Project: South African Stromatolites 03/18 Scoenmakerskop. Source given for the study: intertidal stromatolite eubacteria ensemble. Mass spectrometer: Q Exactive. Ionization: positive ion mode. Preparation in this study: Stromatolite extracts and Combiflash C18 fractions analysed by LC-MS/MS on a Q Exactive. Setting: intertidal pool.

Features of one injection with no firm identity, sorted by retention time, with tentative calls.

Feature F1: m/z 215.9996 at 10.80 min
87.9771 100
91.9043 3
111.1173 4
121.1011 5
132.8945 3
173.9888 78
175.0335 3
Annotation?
Neutral losses: C2H2O to 173.9888.

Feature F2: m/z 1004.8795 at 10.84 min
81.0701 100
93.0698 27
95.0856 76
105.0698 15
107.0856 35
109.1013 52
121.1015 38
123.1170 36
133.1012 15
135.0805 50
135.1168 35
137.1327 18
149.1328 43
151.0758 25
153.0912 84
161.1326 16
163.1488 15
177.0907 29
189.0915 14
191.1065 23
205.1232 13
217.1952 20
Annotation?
By mass alone: 163.1488 C12H19+, 161.1326 C12H17+, 149.1328 C11H17+, 137.1327 C10H17+, 135.1168 C10H15+, 135.0805 C9H11O+, 133.1012 C10H13+, 123.1170 C9H15+, 121.1015 C9H13+, 109.1013 C8H13+, 107.0856 C8H11+, 105.0698 C8H9+, 95.0856 C7H11+, 93.0698 C7H9+, 81.0701 C6H9+.

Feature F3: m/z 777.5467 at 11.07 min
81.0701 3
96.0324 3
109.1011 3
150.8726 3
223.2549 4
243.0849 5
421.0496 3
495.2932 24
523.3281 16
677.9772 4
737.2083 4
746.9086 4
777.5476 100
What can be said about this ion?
By mass alone: 109.1011 C8H13+, 81.0701 C6H9+.

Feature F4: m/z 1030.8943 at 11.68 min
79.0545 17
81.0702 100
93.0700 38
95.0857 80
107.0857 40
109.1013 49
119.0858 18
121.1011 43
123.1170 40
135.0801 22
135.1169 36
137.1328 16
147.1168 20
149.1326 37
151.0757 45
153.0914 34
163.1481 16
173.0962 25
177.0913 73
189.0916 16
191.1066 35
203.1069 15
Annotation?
By mass alone: 163.1481 C12H19+, 149.1326 C11H17+, 147.1168 C11H15+, 137.1328 C10H17+, 135.1169 C10H15+, 123.1170 C9H15+, 121.1011 C9H13+, 119.0858 C9H11+, 109.1013 C8H13+, 107.0857 C8H11+, 95.0857 C7H11+, 93.0700 C7H9+, 81.0702 C6H9+, 79.0545 C6H7+.

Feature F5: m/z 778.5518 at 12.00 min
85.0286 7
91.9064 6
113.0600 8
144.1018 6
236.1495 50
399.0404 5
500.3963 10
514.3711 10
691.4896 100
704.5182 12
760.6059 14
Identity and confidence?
By mass alone: 113.0600 C6H9O2+, 85.0286 C4H5O2+.

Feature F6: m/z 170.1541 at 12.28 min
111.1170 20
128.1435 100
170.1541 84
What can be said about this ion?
C10H20NO+; most likely C10H19NO as [M+H]+. No structure assigned. Estimated probability 0.86.
Annotated peaks: 111.1170 C8H15+ loss of C2H5NO | 128.1435 C8H18N+ loss of C2H2O | 170.1541 C10H20NO+ precursor

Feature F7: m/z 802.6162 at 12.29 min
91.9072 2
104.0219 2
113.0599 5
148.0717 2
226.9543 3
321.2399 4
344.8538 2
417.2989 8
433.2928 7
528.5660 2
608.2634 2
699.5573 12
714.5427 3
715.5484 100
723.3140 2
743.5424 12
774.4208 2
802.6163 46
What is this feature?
Ion formula probably C46H85NNaO8+. Estimated probability 0.57.
Annotated peaks: 113.0599 C6H9O2+ | 321.2399 C18H34NaO3+ | 433.2928 C24H42NaO5+ | 715.5484 C42H76NaO7+ loss of C4H9NO | 743.5424 C43H76NaO8+ loss of C3H9N | 802.6163 C46H85NNaO8+ precursor

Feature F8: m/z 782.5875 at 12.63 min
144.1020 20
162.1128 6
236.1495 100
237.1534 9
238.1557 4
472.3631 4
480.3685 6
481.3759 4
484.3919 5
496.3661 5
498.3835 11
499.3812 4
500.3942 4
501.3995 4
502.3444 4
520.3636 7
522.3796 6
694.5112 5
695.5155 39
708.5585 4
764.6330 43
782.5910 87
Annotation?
By mass alone: 162.1128 C7H16NO3+, 144.1020 C7H14NO2+.

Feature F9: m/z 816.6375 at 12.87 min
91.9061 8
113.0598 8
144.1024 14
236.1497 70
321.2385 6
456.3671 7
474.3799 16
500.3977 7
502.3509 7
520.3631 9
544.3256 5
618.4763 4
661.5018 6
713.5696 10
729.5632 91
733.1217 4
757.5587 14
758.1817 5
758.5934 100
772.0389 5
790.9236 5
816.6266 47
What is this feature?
By mass alone: 144.1024 C7H14NO2+, 113.0598 C6H9O2+.

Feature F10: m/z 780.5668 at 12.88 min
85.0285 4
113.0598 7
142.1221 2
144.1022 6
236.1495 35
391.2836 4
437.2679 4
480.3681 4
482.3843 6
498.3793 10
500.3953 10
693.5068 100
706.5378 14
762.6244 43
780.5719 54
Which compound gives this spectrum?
By mass alone: 144.1022 C7H14NO2+, 113.0598 C6H9O2+.

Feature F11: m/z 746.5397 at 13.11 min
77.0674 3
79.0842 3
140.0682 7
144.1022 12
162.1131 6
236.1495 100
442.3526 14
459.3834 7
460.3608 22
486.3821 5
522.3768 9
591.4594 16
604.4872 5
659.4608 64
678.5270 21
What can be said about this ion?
By mass alone: 162.1131 C7H16NO3+, 144.1022 C7H14NO2+.

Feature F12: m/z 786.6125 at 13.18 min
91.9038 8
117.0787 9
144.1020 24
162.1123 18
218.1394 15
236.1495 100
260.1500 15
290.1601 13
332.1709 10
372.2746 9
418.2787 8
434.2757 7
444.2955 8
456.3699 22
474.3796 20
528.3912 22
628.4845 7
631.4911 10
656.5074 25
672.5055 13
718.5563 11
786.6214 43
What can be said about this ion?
By mass alone: 144.1020 C7H14NO2+.

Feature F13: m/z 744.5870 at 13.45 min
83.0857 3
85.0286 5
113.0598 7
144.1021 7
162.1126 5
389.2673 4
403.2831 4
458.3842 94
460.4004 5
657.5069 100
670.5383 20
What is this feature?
By mass alone: 162.1126 C7H16NO3+, 144.1021 C7H14NO2+, 113.0598 C6H9O2+.

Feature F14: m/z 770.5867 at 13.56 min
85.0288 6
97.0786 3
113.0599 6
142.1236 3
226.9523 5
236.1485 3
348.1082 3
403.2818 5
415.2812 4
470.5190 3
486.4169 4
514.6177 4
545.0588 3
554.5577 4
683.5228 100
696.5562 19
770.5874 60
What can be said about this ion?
By mass alone: 113.0599 C6H9O2+, 85.0288 C4H5O2+.

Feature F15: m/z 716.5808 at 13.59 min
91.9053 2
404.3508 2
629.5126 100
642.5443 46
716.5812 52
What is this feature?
Formula candidates: C44H78NO6+ (81% of fragment height).

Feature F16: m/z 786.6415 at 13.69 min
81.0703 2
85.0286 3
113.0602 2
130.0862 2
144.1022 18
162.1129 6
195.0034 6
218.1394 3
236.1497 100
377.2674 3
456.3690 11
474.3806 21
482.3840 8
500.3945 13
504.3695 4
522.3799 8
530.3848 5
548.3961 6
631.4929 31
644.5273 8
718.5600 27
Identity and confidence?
By mass alone: 162.1129 C7H16NO3+, 144.1022 C7H14NO2+.

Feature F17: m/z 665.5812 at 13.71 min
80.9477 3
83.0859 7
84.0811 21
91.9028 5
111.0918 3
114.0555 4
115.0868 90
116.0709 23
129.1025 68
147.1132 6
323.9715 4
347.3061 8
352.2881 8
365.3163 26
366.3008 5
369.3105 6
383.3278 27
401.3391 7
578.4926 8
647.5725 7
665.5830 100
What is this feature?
C40H77N2O5+; most likely C40H76N2O5 as [M+H]+. No structure assigned. Class: Carboxylic acids and derivatives. Estimated probability 0.96.
Annotated peaks: 83.0859 C6H11+ | 84.0811 C5H10N+ | 115.0868 C5H11N2O+ | 116.0709 C5H10NO2+ | 129.1025 C6H13N2O+ | 147.1132 C6H15N2O2+ | 347.3061 C22H39N2O+ | 365.3163 C22H41N2O2+ | 366.3008 C22H40NO3+ | 369.3105 C21H41N2O3+ | 383.3278 C22H43N2O3+ | 401.3391 C22H45N2O4+ | 647.5725 C40H75N2O4+ loss of H2O | 665.5830 C40H77N2O5+ precursor
Possible structures for C40H76N2O5 [M+H]+ (probability): CCCCCCCCC=CCCCCCCCC(=O)OC(CCCCCCCC)CCCCCCCC(=O)NC(CCCN)C(=O)O 0.07 | CCCCCCCCCCCCCC(CC(=O)NC(CCCN)C(=O)O)OC(=O)CCCCCCCCCC1CC1CCCCCC 0.06 | CCCCCCCCC=CCCCCCCCC(=O)OC(CCCCCCCCCCCCCC)CC(=O)NC(CCCN)C(=O)O (in silico) 0.06 | not listed 0.81

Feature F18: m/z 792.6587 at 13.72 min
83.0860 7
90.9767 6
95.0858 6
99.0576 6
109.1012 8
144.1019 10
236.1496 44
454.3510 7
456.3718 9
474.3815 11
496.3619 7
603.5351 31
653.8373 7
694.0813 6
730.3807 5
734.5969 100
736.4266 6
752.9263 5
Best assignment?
By mass alone: 144.1019 C7H14NO2+, 109.1012 C8H13+, 95.0858 C7H11+, 83.0860 C6H11+.

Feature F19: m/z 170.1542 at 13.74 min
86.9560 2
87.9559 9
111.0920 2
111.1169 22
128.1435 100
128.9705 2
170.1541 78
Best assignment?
C10H20NO+; most likely C10H19NO as [M+H]+. No structure assigned. Estimated probability 0.90.
Annotated peaks: 111.1169 C8H15+ loss of C2H5NO | 128.1435 C8H18N+ loss of C2H2O | 170.1541 C10H20NO+ precursor
Possible structures for C10H19NO [M+H]+ (probability): N-oct-7-enylacetamide, C=CCCCCCCNC(C)=O 0.30 | not listed 0.70

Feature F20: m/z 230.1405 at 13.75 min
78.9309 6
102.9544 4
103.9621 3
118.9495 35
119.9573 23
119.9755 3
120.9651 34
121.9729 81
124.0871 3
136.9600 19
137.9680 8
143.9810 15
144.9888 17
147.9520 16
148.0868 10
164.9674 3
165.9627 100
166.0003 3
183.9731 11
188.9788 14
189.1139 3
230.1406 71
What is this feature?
Ion formula probably C12H16N5+. This spectrum alone may not be enough to confirm it. Some main peaks are unassigned, so the spectrum may be mixed.

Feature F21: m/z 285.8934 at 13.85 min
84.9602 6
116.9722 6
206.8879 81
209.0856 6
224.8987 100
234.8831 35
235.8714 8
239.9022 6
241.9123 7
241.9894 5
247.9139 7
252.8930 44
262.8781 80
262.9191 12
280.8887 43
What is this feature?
Likely inorganic or metal-containing ion. Estimated probability 0.80.
